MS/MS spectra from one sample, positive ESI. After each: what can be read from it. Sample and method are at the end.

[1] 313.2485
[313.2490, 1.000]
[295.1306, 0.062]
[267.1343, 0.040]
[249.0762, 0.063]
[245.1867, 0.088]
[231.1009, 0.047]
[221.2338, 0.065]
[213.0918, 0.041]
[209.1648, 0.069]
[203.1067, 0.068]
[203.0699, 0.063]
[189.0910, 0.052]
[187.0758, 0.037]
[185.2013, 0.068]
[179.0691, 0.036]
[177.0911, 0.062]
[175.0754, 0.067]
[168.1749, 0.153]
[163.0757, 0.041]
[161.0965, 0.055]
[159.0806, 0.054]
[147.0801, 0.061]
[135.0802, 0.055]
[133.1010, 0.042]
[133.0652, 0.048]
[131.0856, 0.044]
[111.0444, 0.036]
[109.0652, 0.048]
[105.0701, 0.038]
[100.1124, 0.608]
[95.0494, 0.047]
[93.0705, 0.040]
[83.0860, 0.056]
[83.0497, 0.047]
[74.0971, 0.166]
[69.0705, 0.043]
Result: Ion C17H33N2O3+, likely [M+H]+ of C17H32N2O3; structure open. Class: Fatty Acyls. A better scan would help confirm this. Observed at 2.6 min.
Possible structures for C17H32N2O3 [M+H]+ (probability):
  0.16 O=C(O)CCCCC(=O)NCCCCCCNC1CCCC1 (in silico)
  0.84 not listed
Assigned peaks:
  69.0705 = C5H9+
  74.0971 = C4H12N+
  83.0497 = C5H7O+
  83.0860 = C6H11+
  93.0705 = C7H9+
  95.0494 = C6H7O+
  100.1124 = C6H14N+
  105.0701 = C8H9+
  109.0652 = C7H9O+
  111.0444 = C6H7O2+
  131.0856 = C10H11+ loss of C7H22N2O3
  133.0652 = C9H9O+ loss of C8H24N2O2
  133.1010 = C10H13+ loss of C7H20N2O3
  135.0802 = C9H11O+ loss of C8H22N2O2
  147.0801 = C10H11O+ loss of C7H22N2O2
  159.0806 = C11H11O+ loss of C6H22N2O2
  161.0965 = C11H13O+ loss of C6H20N2O2
  163.0757 = C10H11O2+ loss of C7H22N2O
  168.1749 = C11H22N+ loss of C6H11NO3
  185.2013 = C11H25N2+ loss of C6H8O3
  209.1648 = C12H21N2O+ loss of C5H12O2
  245.1867 = C12H25N2O3+ loss of C5H8
  313.2490 = C17H33N2O3+ (precursor)

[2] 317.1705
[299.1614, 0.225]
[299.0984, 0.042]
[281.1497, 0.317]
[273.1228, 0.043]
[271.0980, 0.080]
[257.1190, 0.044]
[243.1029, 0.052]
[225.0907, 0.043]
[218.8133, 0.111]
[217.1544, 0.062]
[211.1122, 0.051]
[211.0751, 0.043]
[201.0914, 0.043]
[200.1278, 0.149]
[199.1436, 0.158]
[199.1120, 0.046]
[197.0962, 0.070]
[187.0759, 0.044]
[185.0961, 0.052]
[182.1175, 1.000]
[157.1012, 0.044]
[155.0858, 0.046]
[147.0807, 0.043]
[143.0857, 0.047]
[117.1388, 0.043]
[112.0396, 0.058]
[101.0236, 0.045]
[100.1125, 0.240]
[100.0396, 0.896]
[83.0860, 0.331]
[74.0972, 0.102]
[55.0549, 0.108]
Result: [M+H]+ of C14H24N2O6; best candidate, uncertain: O=C(O)CCC(=O)NCCCCCCNC(=O)CCC(=O)O. Class: Carboxylic acids and derivatives. Observed at 2.7 min.
Possible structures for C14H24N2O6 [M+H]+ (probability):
  0.53 O=C(O)CCC(=O)NCCCCCCNC(=O)CCC(=O)O
  0.47 not listed
Assigned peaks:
  55.0549 = C4H7+
  74.0972 = C4H12N+
  83.0860 = C6H11+
  100.0396 = C4H6NO2+
  100.1125 = C6H14N+
  101.0236 = C4H5O3+
  112.0396 = C5H6NO2+
  117.1388 = C6H17N2+
  143.0857 = C11H11+ loss of C3H14N2O6
  147.0807 = C10H11O+ loss of C4H14N2O5
  155.0858 = C12H11+ loss of C2H14N2O6
  157.1012 = C12H13+ loss of C2H12N2O6
  182.1175 = C10H16NO2+ loss of C4H9NO4
  185.0961 = C13H13O+ loss of CH12N2O5
  187.0759 = C12H11O2+ loss of C2H14N2O4
  200.1278 = C10H18NO3+ loss of C4H7NO3
  201.0914 = C13H13O2+ loss of CH12N2O4
  217.1544 = C10H21N2O3+ loss of C4H4O3
  281.1497 = C14H21N2O4+ loss of 2 H2O
  299.1614 = C14H23N2O5+ loss of H2O

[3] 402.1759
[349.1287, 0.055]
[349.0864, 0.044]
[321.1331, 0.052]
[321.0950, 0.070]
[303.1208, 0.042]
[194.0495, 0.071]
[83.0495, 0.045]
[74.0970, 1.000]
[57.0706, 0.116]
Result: Best ion formula, uncertain: C18H28NO9+. Observed at 2.7 min.
Assigned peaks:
  57.0706 = C4H9+
  83.0495 = C5H7O+
  349.1287 = C18H21O7+ loss of 2 H2O + NH3

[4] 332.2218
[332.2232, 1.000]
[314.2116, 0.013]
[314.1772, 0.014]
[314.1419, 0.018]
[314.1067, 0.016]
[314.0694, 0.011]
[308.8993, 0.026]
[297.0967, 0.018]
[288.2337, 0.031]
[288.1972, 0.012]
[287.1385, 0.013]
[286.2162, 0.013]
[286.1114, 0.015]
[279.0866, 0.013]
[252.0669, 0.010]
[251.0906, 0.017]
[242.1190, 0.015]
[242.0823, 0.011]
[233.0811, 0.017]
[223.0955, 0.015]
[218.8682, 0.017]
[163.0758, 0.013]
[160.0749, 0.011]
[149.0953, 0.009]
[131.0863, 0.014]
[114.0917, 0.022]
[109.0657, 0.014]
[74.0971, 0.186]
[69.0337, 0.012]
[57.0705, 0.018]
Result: Best ion formula, uncertain: C20H30NO3+. Observed at 2.8 min.
Assigned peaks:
  57.0705 = C4H9+
  69.0337 = C4H5O+
  74.0971 = C4H12N+
  109.0657 = C7H9O+
  114.0917 = C6H12NO+
  131.0863 = C10H11+
  163.0758 = C10H11O2+ loss of C10H19NO
  288.1972 = C18H26NO2+ loss of C2H4O
  288.2337 = C19H30NO+ loss of CO2
  314.2116 = C20H28NO2+ loss of H2O
  332.2232 = C20H30NO3+ (precursor)

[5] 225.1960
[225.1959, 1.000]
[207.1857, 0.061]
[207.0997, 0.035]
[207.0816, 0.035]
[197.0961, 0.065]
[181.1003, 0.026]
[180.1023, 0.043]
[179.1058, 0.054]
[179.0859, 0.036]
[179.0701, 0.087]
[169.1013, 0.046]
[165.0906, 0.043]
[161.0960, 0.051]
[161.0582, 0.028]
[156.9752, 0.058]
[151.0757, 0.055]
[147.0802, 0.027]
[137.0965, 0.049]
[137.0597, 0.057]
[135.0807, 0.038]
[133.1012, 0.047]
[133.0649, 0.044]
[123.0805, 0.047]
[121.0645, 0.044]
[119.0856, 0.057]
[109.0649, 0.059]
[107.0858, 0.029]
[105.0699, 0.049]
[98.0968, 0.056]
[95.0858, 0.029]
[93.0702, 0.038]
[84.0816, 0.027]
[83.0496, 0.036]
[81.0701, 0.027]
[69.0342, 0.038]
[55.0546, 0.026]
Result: Mass differences fit H2O to 207.1857. Fragments with one fitting formula: 137.0965 C9H13O+, 123.0805 C8H11O+, 109.0649 C7H9O+, 107.0858 C8H11+, 98.0968 C6H12N+, 95.0858 C7H11+, 93.0702 C7H9+, 83.0496 C5H7O+, 81.0701 C6H9+, 55.0546 C4H7+. Observed at 2.8 min.

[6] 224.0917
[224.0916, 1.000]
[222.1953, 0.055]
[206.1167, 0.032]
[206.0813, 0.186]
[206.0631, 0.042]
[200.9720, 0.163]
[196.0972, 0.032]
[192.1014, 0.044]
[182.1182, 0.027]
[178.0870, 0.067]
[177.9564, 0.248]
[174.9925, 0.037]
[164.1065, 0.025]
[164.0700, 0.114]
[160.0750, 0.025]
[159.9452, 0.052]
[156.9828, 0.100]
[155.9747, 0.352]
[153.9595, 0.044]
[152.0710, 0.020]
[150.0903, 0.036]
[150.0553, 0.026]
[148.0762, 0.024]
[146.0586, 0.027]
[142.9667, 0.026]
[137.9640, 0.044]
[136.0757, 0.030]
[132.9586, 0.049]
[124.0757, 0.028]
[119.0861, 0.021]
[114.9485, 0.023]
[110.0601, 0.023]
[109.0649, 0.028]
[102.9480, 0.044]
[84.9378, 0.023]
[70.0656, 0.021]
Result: The ion is C11H14NO4+. A better scan would help confirm this. Observed at 2.8 min.

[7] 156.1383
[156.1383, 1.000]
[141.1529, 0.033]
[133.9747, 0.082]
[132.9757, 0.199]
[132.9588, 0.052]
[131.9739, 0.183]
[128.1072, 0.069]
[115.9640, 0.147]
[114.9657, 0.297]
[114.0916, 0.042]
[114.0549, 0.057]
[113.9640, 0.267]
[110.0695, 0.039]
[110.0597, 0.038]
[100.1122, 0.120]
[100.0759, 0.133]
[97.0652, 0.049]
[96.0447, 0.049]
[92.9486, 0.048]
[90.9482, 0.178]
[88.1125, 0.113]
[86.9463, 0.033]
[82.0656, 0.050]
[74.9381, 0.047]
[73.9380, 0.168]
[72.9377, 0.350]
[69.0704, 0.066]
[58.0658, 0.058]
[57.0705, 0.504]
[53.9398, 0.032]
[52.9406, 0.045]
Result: Ion C9H18NO+, likely [M+H]+ of C9H17NO; structure open. Observed at 2.9 min.

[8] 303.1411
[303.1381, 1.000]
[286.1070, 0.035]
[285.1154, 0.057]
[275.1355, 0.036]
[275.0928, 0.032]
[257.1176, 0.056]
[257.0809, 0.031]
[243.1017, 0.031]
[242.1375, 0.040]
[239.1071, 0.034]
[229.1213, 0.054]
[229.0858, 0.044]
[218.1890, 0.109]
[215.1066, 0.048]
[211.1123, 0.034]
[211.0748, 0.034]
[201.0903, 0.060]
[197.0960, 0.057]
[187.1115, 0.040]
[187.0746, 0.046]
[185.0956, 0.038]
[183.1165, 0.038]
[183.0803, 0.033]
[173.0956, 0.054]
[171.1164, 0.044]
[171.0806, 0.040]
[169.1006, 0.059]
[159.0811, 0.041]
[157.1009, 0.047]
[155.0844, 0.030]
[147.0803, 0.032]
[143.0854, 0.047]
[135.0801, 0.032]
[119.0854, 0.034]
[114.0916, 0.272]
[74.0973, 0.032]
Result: Likely calcium adduct ion: CaC12H27N2O2S+. Observed at 2.9 min.

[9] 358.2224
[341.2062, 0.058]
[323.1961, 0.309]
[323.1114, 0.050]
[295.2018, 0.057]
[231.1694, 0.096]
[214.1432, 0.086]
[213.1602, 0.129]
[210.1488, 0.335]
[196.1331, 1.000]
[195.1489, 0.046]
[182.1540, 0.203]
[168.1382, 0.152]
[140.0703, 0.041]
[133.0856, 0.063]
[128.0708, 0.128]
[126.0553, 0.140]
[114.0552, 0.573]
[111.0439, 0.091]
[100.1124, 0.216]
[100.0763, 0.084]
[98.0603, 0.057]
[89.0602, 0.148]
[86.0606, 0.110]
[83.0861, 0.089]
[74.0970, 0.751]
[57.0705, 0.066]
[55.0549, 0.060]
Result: Best ion formula, uncertain: C18H32NO6+. Observed at 3.0 min.
Assigned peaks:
  55.0549 = C4H7+
  57.0705 = C4H9+
  74.0970 = C4H12N+
  83.0861 = C6H11+
  86.0606 = C4H8NO+
  89.0602 = C4H9O2+
  98.0603 = C5H8NO+
  100.0763 = C5H10NO+
  100.1124 = C6H14N+
  111.0439 = C6H7O2+
  114.0552 = C5H8NO2+
  126.0553 = C6H8NO2+
  128.0708 = C6H10NO2+
  133.0856 = C6H13O3+
  140.0703 = C7H10NO2+
  168.1382 = C10H18NO+ loss of C8H14O5
  182.1540 = C11H20NO+ loss of C7H12O5
  196.1331 = C11H18NO2+ loss of C7H14O4
  210.1488 = C12H20NO2+ loss of C6H12O4

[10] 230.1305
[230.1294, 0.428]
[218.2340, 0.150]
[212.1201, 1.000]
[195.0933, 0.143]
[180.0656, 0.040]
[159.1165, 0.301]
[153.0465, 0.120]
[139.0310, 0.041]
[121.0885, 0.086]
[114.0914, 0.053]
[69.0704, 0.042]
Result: Mass differences fit H2O to 212.1201, H2O + NH3 to 195.0933. Fragments with one fitting formula: 114.0914 C6H12NO+. Observed at 3.0 min.

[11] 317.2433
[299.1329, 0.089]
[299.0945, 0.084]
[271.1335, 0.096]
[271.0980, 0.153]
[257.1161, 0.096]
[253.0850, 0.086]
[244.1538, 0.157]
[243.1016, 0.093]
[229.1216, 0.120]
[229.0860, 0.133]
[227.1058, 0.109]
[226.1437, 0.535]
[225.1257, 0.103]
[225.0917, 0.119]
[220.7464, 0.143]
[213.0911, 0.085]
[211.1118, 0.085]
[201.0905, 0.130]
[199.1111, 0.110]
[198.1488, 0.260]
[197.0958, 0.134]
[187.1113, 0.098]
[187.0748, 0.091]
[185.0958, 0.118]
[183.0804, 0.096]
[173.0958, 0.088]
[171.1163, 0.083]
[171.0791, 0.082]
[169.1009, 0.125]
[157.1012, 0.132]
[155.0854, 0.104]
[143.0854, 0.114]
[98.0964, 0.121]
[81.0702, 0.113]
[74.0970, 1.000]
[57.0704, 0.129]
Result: Ion C16H33N2O4+, likely [M+H]+ of C16H32N2O4; structure open. Class: Fatty Acyls. A better scan would help confirm this. Observed at 3.0 min.
Possible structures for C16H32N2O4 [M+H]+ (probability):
  0.13 O=C(CCCCC(=O)NCCCCCO)NCCCCCO (in silico)
  0.87 not listed
Assigned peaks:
  57.0704 = C4H9+
  74.0970 = C4H12N+
  81.0702 = C6H9+
  98.0964 = C6H12N+
  143.0854 = C11H11+ loss of C5H22N2O4
  155.0854 = C12H11+ loss of C4H22N2O4
  157.1012 = C12H13+ loss of C4H20N2O4
  169.1009 = C13H13+ loss of C3H20N2O4
  171.1163 = C13H15+ loss of C3H18N2O4
  173.0958 = C12H13O+ loss of C4H20N2O3
  198.1488 = C11H20NO2+ loss of C5H13NO2

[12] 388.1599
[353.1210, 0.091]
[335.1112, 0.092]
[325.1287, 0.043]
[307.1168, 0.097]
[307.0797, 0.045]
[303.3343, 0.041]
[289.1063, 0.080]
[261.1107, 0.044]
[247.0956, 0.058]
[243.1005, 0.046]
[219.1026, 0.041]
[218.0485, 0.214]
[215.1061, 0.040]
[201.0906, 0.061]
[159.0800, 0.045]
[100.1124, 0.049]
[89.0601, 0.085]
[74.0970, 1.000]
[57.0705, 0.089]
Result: Best ion formula, uncertain: C17H26NO9+. This ion alone may not settle the call. Observed at 3.0 min.
Assigned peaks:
  57.0705 = C4H9+
  74.0970 = C4H12N+
  89.0601 = C4H9O2+
  100.1124 = C6H14N+
  159.0800 = C11H11O+
  201.0906 = C13H13O2+ loss of C4H13NO7
  219.1026 = C13H15O3+ loss of C4H11NO6
  325.1287 = C16H21O7+ loss of CH5NO2

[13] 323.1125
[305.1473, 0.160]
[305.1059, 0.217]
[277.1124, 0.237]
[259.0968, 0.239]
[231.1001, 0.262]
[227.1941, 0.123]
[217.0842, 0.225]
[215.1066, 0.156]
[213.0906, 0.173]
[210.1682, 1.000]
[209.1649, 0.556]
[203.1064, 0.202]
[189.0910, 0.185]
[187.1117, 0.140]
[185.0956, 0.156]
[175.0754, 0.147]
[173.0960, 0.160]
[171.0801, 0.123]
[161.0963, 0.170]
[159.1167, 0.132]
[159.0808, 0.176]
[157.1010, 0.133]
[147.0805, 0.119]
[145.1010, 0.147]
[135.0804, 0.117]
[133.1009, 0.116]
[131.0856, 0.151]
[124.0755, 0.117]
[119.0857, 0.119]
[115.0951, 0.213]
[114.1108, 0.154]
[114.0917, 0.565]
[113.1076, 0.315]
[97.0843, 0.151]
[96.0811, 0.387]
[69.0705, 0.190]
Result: Best ion formula, uncertain: C16H19O7+. A better scan would help confirm this. Observed at 3.1 min.

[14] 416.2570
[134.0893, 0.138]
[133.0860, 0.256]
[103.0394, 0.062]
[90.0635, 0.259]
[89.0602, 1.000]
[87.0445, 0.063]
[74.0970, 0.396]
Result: [M+H]+ of C18H38O10; best candidate, uncertain: Nonaethylene glycol, OCCOCCOCCOCCOCCOCCOCCOCCOCCO. The selected precursor is its M+1 isotope peak. Observed at 3.1 min.

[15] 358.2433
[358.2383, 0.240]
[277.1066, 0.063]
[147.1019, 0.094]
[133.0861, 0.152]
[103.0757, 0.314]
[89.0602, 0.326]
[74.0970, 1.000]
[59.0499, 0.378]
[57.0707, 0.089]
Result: Best ion formula, uncertain: C15H36NO8+. Class: Organooxygen compounds. Observed at 3.2 min.
Assigned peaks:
  57.0707 = C4H9+
  59.0499 = C3H7O+
  89.0602 = C4H9O2+
  103.0757 = C5H11O2+
  133.0861 = C6H13O3+
  147.1019 = C7H15O3+

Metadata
Source given for the study: environmental samples
MS platform: Q Exactive
Run details: method: LC-MS/MS positive mode, Q Exactive; setting: shipboard incubation experiment; material: seawater dissolved organic matter (PPL extract)
Project: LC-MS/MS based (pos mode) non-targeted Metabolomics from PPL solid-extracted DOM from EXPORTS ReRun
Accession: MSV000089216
